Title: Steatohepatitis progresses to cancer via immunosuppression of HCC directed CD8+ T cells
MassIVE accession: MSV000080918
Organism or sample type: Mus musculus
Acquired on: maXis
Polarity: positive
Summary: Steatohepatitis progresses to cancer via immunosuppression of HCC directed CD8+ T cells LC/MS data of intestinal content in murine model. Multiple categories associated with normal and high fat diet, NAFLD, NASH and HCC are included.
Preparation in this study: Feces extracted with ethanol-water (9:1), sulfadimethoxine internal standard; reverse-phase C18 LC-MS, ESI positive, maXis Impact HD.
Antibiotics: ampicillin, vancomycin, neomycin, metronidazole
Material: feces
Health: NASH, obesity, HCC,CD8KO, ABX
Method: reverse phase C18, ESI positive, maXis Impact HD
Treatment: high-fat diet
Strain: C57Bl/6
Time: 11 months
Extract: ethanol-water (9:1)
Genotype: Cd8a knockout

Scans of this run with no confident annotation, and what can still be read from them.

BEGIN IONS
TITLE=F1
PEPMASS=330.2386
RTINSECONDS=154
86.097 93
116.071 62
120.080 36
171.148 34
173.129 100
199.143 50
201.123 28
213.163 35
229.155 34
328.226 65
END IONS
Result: C16H32N3O4+; most likely C16H31N3O4 as [M+H]+. No structure assigned. A better scan would help confirm this. Confidence 0.91.
Fragment ions: m/z 86.097 C5H12N+ | m/z 116.071 C5H10NO2+ | m/z 120.080 C8H10N+ | m/z 171.148 C9H19N2O+ loss of C7H13NO3 | m/z 173.129 C8H17N2O2+ loss of C8H15NO2 | m/z 199.143 C10H19N2O2+ loss of C6H13NO2 | m/z 201.123 C9H17N2O3+ loss of C7H15NO | m/z 229.155 C11H21N2O3+ loss of C5H11NO

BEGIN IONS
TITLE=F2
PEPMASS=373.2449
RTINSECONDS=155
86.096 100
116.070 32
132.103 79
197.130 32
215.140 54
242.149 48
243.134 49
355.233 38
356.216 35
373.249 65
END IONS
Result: Neutral losses: NH3 to 356.216, H2O to 355.233. Ranked ion formulas (unconfirmed): C17H33N4O5+ 0.79; C20H34N2NaO3+ 0.08. If right, neutral C17H32N4O5, [M+H]+. Under C17H33N4O5+: main product ions: 356.216 C17H30N3O5+, 355.233 C17H31N4O4+, 243.134 C11H19N2O4+, 242.149 C11H20N3O3+, 215.140 C10H19N2O3+, 132.103 C6H14NO2+, 116.070 C5H10NO2+, 86.096 C5H12N+.

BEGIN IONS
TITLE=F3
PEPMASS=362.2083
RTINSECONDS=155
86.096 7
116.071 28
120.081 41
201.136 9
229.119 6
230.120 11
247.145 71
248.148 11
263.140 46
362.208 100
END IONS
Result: [M+H]+ of C19H27N3O4; a weak lead is Val-Phe-Pro, CC(C)C(N)C(=O)NC(Cc1ccccc1)C(=O)N1CCCC1C(=O)O or something close to it. Class: Carboxylic acids and derivatives. Confidence 0.52.
Fragment ions: m/z 86.096 C5H12N+ | m/z 116.071 C5H10NO2+ | m/z 120.081 C8H10N+ | m/z 229.119 C10H17N2O4+ loss of C9H11N | m/z 230.120 C14H16NO2+ loss of C5H12N2O2 | m/z 247.145 C14H19N2O2+ loss of C5H9NO2 | m/z 263.140 C14H19N2O3+ loss of C5H9NO | m/z 362.208 precursor

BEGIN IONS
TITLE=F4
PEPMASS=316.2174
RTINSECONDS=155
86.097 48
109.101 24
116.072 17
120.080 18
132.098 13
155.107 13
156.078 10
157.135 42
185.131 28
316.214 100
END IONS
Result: Small ions: 157.135 C8H17N2O+, 116.072 C5H10NO2+, 109.101 C8H13+, 86.097 C5H12N+. Commonly read as 86.097 (leucine or isoleucine immonium), though other structures fit.

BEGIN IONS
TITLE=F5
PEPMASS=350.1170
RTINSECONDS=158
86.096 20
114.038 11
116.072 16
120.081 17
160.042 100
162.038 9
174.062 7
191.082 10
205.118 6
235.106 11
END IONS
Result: [M+H]+ of C16H19N3O4S; a weak lead is Ampicillin, CC1(C)SC2C(NC(=O)C(N)c3ccccc3)C(=O)N2C1C(=O)O or something close to it. Class: Lactams. Confidence 0.60.
Fragment ions: m/z 86.096 C5H12N+ | m/z 114.038 C5H8NS+ | m/z 116.072 C5H10NO2+ | m/z 120.081 C8H10N+ | m/z 160.042 C6H10NO2S+ loss of C10H10N2O2 | m/z 162.038 C9H8NS+ loss of C7H12N2O4 | m/z 191.082 C10H11N2O2+ loss of C6H9NO2S | m/z 235.106 C12H15N2O3+ loss of C4H5NOS
Structure candidates for C16H19N3O4S [M+H]+, most likely first: Ampicillin, CC1(C)SC2C(NC(=O)C(N)c3ccccc3)C(=O)N2C1C(=O)O, p=60% | Penicillin T, CC1(C)SC2C(NC(=O)Cc3ccc(N)cc3)C(=O)N2C1C(=O)O, p=5% | none of these, p=35%

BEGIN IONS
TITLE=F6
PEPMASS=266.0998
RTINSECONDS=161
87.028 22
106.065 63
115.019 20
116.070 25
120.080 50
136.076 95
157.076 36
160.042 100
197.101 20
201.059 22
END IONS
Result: Tentative composition C11H17NNaO5+. Another ion of the same compound would help confirm this. Confidence 0.70.
Fragment ions: m/z 106.065 C7H8N+ loss of C4H9NaO5 | m/z 116.070 C5H10NO2+ loss of C6H7NaO3 | m/z 136.076 C8H10NO+ loss of C3H7NaO4

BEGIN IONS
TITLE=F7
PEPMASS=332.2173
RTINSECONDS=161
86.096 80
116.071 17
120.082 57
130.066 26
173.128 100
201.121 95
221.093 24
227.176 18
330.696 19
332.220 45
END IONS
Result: C15H30N3O5+; most likely C15H29N3O5 as [M+H]+. No structure assigned. A better scan would help confirm this. Confidence 0.89.
Fragment ions: m/z 86.096 C5H12N+ | m/z 116.071 C5H10NO2+ | m/z 120.082 C8H10N+ | m/z 130.066 C9H8N+ | m/z 173.128 C8H17N2O2+ loss of C7H13NO3 | m/z 201.121 C9H17N2O3+ loss of C6H13NO2 | m/z 227.176 C12H23N2O2+ loss of C3H7NO3 | m/z 332.220 precursor

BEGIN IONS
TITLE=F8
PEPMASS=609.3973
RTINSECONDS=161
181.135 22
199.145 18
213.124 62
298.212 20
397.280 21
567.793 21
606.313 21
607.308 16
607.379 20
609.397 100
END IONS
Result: C30H53N6O7+; most likely C30H52N6O7 as [M+H]+. No structure assigned. Confidence 0.78.
Fragment ions: m/z 181.135 C10H17N2O+ | m/z 199.145 C10H19N2O2+ | m/z 213.124 C10H17N2O3+ | m/z 298.212 C15H28N3O3+ | m/z 609.397 precursor

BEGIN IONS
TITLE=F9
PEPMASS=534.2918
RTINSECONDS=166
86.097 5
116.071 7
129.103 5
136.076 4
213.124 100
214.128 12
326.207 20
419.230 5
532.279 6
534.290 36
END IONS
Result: C26H40N5O7+; most likely C26H39N5O7 as [M+H]+. No structure assigned. Class: Polypeptides. Confidence 0.81.
Fragment ions: m/z 86.097 C5H12N+ | m/z 116.071 C5H10NO2+ | m/z 129.103 C6H13N2O+ | m/z 136.076 C8H10NO+ | m/z 213.124 C10H17N2O3+ | m/z 326.207 C16H28N3O4+ | m/z 419.230 C21H31N4O5+ loss of C5H9NO2 | m/z 534.290 precursor

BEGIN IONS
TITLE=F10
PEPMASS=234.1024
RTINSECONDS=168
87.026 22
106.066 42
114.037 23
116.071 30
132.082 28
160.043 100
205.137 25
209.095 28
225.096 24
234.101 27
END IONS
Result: Small ions: 116.071 C5H10NO2+.

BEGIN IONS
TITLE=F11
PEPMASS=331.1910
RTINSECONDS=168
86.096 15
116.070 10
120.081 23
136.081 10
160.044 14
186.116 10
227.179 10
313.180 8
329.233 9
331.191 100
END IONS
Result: Neutral losses: H2O to 313.180. Small ions: 116.070 C5H10NO2+, 86.096 C5H12N+. Commonly read as 86.096 (leucine or isoleucine immonium), though other structures fit.

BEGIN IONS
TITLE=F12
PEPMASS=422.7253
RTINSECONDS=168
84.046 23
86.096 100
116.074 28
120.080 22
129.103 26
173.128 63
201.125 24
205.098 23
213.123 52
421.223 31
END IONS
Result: Small ions: 86.096 C5H12N+, 84.046 C4H6NO+. Commonly read as 86.096 (leucine or isoleucine immonium), 84.046 (glutamate or glutamine fragment), though other structures fit.

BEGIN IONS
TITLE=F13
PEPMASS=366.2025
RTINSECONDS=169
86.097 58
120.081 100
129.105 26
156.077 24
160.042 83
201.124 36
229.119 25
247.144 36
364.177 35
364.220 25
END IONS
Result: C18H28N3O5+; most likely C18H27N3O5 as [M+H]+. No structure assigned. A better scan would help confirm this. Confidence 0.74.
Fragment ions: m/z 86.097 C5H12N+ | m/z 120.081 C8H10N+ | m/z 156.077 C6H10N3O2+ | m/z 201.124 C9H17N2O3+ loss of C9H11NO2 | m/z 229.119 C10H17N2O4+ loss of C8H11NO | m/z 247.144 C14H19N2O2+ loss of C4H9NO3
Structure candidates for C18H27N3O5 [M+H]+, most likely first: Ser-Phe-Leu, CC(C)CC(NC(=O)C(Cc1ccccc1)NC(=O)C(N)CO)C(=O)O, p=18% | Phe-Ser-Leu, CC(C)CC(NC(=O)C(CO)NC(=O)C(N)Cc1ccccc1)C(=O)O, p=6% | Ser-Phe-Ile, CCC(C)C(NC(=O)C(Cc1ccccc1)NC(=O)C(N)CO)C(=O)O, p=5% | Leu-Ser-Phe, CC(C)CC(N)C(=O)NC(CO)C(=O)NC(Cc1ccccc1)C(=O)O, p=5% | Ala-Tyr-Ile, CCC(C)C(NC(=O)C(Cc1ccc(O)cc1)NC(=O)C(C)N)C(=O)O, p=5% | none of these, p=61%

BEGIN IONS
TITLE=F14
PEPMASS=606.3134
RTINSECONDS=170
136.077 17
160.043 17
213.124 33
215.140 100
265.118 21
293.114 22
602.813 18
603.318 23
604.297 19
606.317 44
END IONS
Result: Tentative composition C29H44N5O9+. Confidence 0.58.
Fragment ions: m/z 136.077 C8H10NO+ | m/z 213.124 C10H17N2O3+ | m/z 215.140 C10H19N2O3+ | m/z 265.118 C13H17N2O4+ | m/z 293.114 C14H17N2O5+ | m/z 606.317 precursor

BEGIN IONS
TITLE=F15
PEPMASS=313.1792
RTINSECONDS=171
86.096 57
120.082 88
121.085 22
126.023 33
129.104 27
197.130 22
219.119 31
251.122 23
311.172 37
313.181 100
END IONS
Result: Small ions: 86.096 C5H12N+. Commonly read as 86.096 (leucine or isoleucine immonium), though other structures fit.

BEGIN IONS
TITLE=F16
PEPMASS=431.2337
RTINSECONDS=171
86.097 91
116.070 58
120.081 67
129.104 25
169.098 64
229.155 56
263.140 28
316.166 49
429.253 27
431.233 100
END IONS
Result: Tentative composition C22H31N4O5+. A better scan would help confirm this. Confidence 0.66.
Fragment ions: m/z 86.097 C5H12N+ | m/z 116.070 C5H10NO2+ | m/z 120.081 C8H10N+ | m/z 169.098 C8H13N2O2+ | m/z 229.155 C11H21N2O3+ | m/z 316.166 C17H22N3O3+ loss of C5H9NO2 | m/z 431.233 precursor

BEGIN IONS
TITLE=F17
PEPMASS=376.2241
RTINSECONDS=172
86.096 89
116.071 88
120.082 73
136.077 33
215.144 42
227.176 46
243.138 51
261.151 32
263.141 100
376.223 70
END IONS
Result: [M+H]+ of C20H29N3O4; a weak lead is Leu-Phe-Pro, CC(C)CC(N)C(=O)NC(Cc1ccccc1)C(=O)N1CCCC1C(=O)O or something close to it. A better scan would help confirm this. Confidence 0.51.
Fragment ions: m/z 86.096 C5H12N+ | m/z 116.071 C5H10NO2+ | m/z 120.082 C8H10N+ | m/z 136.077 C8H10NO+ | m/z 215.144 C15H19O+ loss of C5H11N3O3 | m/z 227.176 C12H23N2O2+ loss of C8H7NO2 | m/z 243.138 C16H19O2+ loss of C4H11N3O2 | m/z 376.223 precursor

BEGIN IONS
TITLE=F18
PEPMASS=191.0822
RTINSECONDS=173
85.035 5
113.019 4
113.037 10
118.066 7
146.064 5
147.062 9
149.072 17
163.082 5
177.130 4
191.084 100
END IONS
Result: Neutral losses: C2H2O to 149.072. Small ions: 118.066 C8H8N+.

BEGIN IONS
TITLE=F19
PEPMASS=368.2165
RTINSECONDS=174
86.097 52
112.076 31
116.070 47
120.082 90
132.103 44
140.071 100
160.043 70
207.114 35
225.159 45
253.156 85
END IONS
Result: Tentative composition C18H30N3O5+. A better scan would help confirm this. Confidence 0.82.
Fragment ions: m/z 86.097 C5H12N+ | m/z 112.076 C6H10NO+ | m/z 116.070 C5H10NO2+ | m/z 120.082 C8H10N+ | m/z 132.103 C6H14NO2+ | m/z 140.071 C7H10NO2+ | m/z 207.114 C11H15N2O2+ loss of C7H15NO3 | m/z 225.159 C12H21N2O2+ loss of C6H9NO3 | m/z 253.156 C13H21N2O3+ loss of C5H9NO2

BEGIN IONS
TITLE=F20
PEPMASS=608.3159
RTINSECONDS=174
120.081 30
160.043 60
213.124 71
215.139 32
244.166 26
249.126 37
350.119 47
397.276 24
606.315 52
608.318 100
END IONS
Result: No annotation.

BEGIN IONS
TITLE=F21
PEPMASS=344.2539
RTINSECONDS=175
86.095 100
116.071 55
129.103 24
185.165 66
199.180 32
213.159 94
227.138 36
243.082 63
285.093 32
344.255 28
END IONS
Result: C17H34N3O4+; most likely C17H33N3O4 as [M+H]+. No structure assigned. A better scan would help confirm this. Confidence 0.75.
Fragment ions: m/z 86.095 C5H12N+ | m/z 116.071 C5H10NO2+ | m/z 129.103 C6H13N2O+ | m/z 185.165 C10H21N2O+ loss of C7H13NO3 | m/z 199.180 C11H23N2O+ loss of C6H11NO3 | m/z 213.159 C11H21N2O2+ loss of C6H13NO2 | m/z 227.138 C11H19N2O3+ loss of C6H15NO | m/z 344.255 precursor
Structure candidates for C17H33N3O4 [M+H]+, most likely first: Ile-Val-Ile, CCC(C)C(N)C(=O)NC(C(=O)NC(C(=O)O)C(C)CC)C(C)C, p=15% | Leu-Val-Ile, CCC(C)C(NC(=O)C(NC(=O)C(N)CC(C)C)C(C)C)C(=O)O, p=6% | Leu-Val-Leu, CC(C)CC(N)C(=O)NC(C(=O)NC(CC(C)C)C(=O)O)C(C)C, p=4% | Val-Ile-Ile, CCC(C)C(NC(=O)C(NC(=O)C(N)C(C)C)C(C)CC)C(=O)O, p=4% | Ile-Val-Leu, CCC(C)C(N)C(=O)NC(C(=O)NC(CC(C)C)C(=O)O)C(C)C, p=4% | none of these, p=67%

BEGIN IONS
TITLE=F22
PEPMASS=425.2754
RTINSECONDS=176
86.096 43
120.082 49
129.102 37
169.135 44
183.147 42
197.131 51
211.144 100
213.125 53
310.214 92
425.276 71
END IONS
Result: Tentative composition C21H37N4O5+. Confidence 0.58.
Fragment ions: m/z 86.096 C5H12N+ | m/z 120.082 C8H10N+ | m/z 129.102 C6H13N2O+ | m/z 169.135 C9H17N2O+ | m/z 197.131 C15H17+ | m/z 211.144 C11H19N2O2+ | m/z 213.125 C10H17N2O3+ | m/z 310.214 C16H28N3O3+ loss of C5H9NO2 | m/z 425.276 precursor

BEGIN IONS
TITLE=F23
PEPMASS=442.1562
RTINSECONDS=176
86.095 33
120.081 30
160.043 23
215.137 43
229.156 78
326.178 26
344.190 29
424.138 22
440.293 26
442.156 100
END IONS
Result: Small ions: 86.095 C5H12N+. Commonly read as 86.095 (leucine or isoleucine immonium), though other structures fit.

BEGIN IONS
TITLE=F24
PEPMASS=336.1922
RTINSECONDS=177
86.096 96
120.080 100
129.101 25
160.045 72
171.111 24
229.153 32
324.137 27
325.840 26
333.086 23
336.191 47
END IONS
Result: Tentative composition C17H26N3O4+. Confidence 0.60.
Fragment ions: m/z 86.096 C5H12N+ | m/z 120.080 C8H10N+ | m/z 129.101 C6H13N2O+ | m/z 171.111 C8H15N2O2+ loss of C9H11NO2 | m/z 229.153 C11H21N2O3+ loss of C6H5NO | m/z 336.191 precursor
Structure candidates for C17H25N3O4 [M+H]+, most likely first: Leu-Gly-Phe, CC(C)CC(N)C(=O)NCC(=O)NC(Cc1ccccc1)C(=O)O, p=19% | Gly-Leu-Phe, CC(C)CC(NC(=O)CN)C(=O)NC(Cc1ccccc1)C(=O)O, p=12% | Phe-Gly-Leu, CC(C)CC(NC(=O)CNC(=O)C(N)Cc1ccccc1)C(=O)O, p=6% | Ile-Gly-Phe, CCC(C)C(N)C(=O)NCC(=O)NC(Cc1ccccc1)C(=O)O, p=5% | none of these, p=58%

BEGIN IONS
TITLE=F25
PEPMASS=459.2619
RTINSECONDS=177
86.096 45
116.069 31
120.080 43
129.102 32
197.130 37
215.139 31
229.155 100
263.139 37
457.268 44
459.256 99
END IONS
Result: Small ions: 116.069 C5H10NO2+, 86.096 C5H12N+. Commonly read as 86.096 (leucine or isoleucine immonium), though other structures fit.

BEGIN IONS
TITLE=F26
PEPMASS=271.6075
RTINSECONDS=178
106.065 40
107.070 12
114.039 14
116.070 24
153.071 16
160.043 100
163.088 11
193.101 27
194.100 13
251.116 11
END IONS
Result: Unassigned.

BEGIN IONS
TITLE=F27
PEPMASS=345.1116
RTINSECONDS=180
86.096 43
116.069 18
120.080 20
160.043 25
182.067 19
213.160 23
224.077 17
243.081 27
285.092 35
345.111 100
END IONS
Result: Neutral losses: C2H4O2 to 285.092. Small ions: 86.096 C5H12N+. Commonly read as 86.096 (leucine or isoleucine immonium), though other structures fit.

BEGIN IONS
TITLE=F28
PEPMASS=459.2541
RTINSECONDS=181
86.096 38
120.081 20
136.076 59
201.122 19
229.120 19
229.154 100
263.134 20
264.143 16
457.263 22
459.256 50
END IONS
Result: Small ions: 86.096 C5H12N+. Commonly read as 86.096 (leucine or isoleucine immonium), though other structures fit.

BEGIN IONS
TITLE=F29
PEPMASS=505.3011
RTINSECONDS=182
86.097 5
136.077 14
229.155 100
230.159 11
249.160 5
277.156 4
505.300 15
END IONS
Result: [M+H]+ of C26H40N4O6; a weak lead is CCC(C)C(NC(=O)C1CCCN1C(=O)C(NC(=O)C(N)Cc1ccc(O)cc1)C(C)CC)C(=O)O or something close to it. Class: Polypeptides. Confidence 0.53.
Fragment ions: m/z 86.097 C5H12N+ | m/z 136.077 C8H10NO+ | m/z 229.155 C11H21N2O3+ | m/z 249.160 C14H21N2O2+ | m/z 505.300 precursor
Structure candidates for C26H40N4O6 [M+H]+, most likely first: CCC(C)C(NC(=O)C1CCCN1C(=O)C(NC(=O)C(N)Cc1ccc(O)cc1)C(C)CC)C(=O)O, p=38% | CCC(C)C(NC(=O)C1CCCN1C(=O)C(CC(C)C)NC(=O)C(N)Cc1ccc(O)cc1)C(=O)O (in silico), p=3% | CCC(C)C(NC(=O)C(N)Cc1ccc(O)cc1)C(=O)N1CCCC1C(=O)NC(CC(C)C)C(=O)O (in silico), p=3% | none of these, p=56%

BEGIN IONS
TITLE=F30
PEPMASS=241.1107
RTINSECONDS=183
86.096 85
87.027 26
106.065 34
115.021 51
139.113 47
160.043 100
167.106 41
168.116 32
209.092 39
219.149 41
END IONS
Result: Small ions: 86.096 C5H12N+. Commonly read as 86.096 (leucine or isoleucine immonium), though other structures fit.

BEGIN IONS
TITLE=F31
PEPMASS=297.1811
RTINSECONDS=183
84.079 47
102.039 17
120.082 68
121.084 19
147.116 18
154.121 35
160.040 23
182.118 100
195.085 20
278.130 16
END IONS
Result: C15H25N2O4+; most likely C15H24N2O4 as [M+H]+. No structure assigned. A better scan would help confirm this. Confidence 0.79.
Fragment ions: m/z 120.082 C8H10N+ loss of C7H15NO4 | m/z 147.116 C11H15+ loss of C4H10N2O4 | m/z 154.121 C9H16NO+ loss of C6H9NO3 | m/z 160.040 C9H6NO2+ loss of C6H19NO2 | m/z 182.118 C10H16NO2+ loss of C5H9NO2

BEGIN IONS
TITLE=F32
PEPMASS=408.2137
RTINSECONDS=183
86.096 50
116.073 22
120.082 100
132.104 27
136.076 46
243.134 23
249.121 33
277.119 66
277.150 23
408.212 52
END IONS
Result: C20H30N3O6+; most likely C20H29N3O6 as [M+H]+. No structure assigned. A better scan would help confirm this. Confidence 0.76.
Fragment ions: m/z 86.096 C5H12N+ | m/z 120.082 C8H10N+ | m/z 136.076 C8H10NO+ | m/z 243.134 C11H19N2O4+ loss of C9H11NO2 | m/z 249.121 C13H17N2O3+ loss of C7H13NO3 | m/z 277.119 C14H17N2O4+ loss of C6H13NO2 | m/z 408.212 precursor
Structure candidates for C20H29N3O6 [M+H]+, most likely first: Leu-Glu-Phe, CC(C)CC(N)C(=O)NC(CCC(=O)O)C(=O)NC(Cc1ccccc1)C(=O)O, p=11% | Glu-Ile-Phe, CCC(C)C(NC(=O)C(N)CCC(=O)O)C(=O)NC(Cc1ccccc1)C(=O)O, p=7% | Ile-Glu-Phe, CCC(C)C(N)C(=O)NC(CCC(=O)O)C(=O)NC(Cc1ccccc1)C(=O)O, p=3% | Glu-Leu-Phe, CC(C)CC(NC(=O)C(N)CCC(=O)O)C(=O)NC(Cc1ccccc1)C(=O)O, p=3% | CCC(C)C(NC(=O)CCC(N)C(=O)O)C(=O)NC(Cc1ccccc1)C(=O)O, p=3% | none of these, p=73%

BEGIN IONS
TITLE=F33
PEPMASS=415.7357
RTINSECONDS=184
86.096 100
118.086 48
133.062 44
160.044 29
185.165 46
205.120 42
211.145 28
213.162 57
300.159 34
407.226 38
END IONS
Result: Small ions: 118.086 C5H12NO2+, 86.096 C5H12N+. Commonly read as 86.096 (leucine or isoleucine immonium), though other structures fit.

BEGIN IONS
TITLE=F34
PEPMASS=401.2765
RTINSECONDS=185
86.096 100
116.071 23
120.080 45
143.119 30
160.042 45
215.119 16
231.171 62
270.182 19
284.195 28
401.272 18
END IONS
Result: C19H37N4O5+; most likely C19H36N4O5 as [M+H]+. No structure assigned. A better scan would help confirm this. Confidence 0.89.
Fragment ions: m/z 86.096 C5H12N+ | m/z 116.071 C5H10NO2+ | m/z 120.080 C8H10N+ | m/z 143.119 C7H15N2O+ | m/z 215.119 C13H15N2O+ loss of C6H22N2O4 | m/z 231.171 C11H23N2O3+ loss of C8H14N2O2 | m/z 284.195 C14H26N3O3+ loss of C5H11NO2 | m/z 401.272 precursor
